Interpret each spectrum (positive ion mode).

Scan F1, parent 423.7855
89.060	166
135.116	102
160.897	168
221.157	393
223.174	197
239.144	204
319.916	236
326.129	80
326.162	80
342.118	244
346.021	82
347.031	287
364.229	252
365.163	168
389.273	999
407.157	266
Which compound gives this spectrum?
Fragments with one fitting formula: 135.116 C10H15+, 89.060 C4H9O2+. No confident formula. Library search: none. Retention time: 31 s.

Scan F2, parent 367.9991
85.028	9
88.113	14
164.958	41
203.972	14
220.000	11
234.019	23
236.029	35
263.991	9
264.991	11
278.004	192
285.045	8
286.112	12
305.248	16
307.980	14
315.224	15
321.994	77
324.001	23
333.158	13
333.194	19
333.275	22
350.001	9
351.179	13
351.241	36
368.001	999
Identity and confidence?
Precursor loses CH2O2 to 321.994. Candidate ion formulas, none certain: C15H11ClNO6S+ (score 0.29, explains 51%). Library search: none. Retention time: 31 s.

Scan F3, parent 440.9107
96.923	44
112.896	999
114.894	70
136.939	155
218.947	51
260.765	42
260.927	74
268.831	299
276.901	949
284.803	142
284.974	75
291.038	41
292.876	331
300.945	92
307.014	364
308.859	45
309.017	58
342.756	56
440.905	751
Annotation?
Likely inorganic or metal-containing ion. (p = 0.80). Retention time: 24 s.

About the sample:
Organism: Homo sapiens
Material: plasma
Method: reversed-phase LC-MS QTOF positive mode
Neuropathy: Neuropathy
Clinical group: Normoglycemic
Data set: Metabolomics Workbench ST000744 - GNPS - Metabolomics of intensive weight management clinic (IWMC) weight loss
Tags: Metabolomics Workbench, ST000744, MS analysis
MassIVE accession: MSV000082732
